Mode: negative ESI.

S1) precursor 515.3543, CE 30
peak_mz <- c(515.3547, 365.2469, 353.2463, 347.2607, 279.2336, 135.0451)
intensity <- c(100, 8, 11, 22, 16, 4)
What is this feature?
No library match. Ranked ion formulas (unconfirmed): C27H51N2O5S-, score 0.14. The spectrum may be mixed. Eluted at 8.8 min.

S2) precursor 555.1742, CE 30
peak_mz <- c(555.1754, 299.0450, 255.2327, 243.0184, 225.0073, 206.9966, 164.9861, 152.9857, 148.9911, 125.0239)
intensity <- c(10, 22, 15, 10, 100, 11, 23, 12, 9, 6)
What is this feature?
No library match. Ranked ion formulas (unconfirmed): C26H35O9S2-, score 0.83. Top candidate: [M-H]- of C26H36O9S2. Assuming C26H35O9S2-: peaks explained: 299.0450 C9H15O9S-, 243.0184 C6H11O8S-, 225.0073 C6H9O7S-, 206.9966 C6H7O6S-, 164.9861 C4H5O5S-, 152.9857 C3H5O5S-, 148.9911 C4H5O4S-, 125.0239 C6H5O3-. The spectrum may be mixed. Eluted at 7.5 min.

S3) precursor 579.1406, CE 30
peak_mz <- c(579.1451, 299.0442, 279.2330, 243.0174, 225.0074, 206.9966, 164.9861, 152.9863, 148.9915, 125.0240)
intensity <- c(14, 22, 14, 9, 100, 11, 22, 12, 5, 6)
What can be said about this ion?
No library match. Ranked ion formulas (unconfirmed): C23H31O15S-, score 0.11. By mass alone: 125.0240 C6H5O3-. The spectrum may be mixed. Eluted at 7.2 min.

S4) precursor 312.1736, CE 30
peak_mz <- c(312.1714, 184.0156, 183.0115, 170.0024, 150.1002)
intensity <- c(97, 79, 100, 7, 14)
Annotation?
C17H27O3S-; most likely C17H28O3S as [M-H]-. No structure assigned. Likely class: Benzene and substituted derivatives. The selected precursor is its M+1 isotope peak. Eluted at 7.1 min.

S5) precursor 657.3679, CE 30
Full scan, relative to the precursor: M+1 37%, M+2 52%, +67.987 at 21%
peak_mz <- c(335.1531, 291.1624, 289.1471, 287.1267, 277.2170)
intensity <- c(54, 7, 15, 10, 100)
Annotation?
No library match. Ranked ion formulas (unconfirmed): C36H54N2O7P-, score 0.09. Eluted at 7.3 min.

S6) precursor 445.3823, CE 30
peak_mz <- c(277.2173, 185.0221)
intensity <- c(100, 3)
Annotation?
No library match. Ranked ion formulas (unconfirmed): C28H49N2O2-, score 0.34. The spectrum may be mixed. Eluted at 7.4 min.

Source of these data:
Organism: Ipomoea batatas
Instrument: Shimadzu LCMS-9030
Preparation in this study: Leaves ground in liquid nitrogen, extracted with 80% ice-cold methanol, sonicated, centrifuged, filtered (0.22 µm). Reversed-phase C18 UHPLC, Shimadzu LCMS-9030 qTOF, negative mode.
Run details: extract: 80% methanol; method: reversed-phase C18, negative mode, Shimadzu LCMS-9030 qTOF; material: leaves; strain: Blesbok; number: 4
Data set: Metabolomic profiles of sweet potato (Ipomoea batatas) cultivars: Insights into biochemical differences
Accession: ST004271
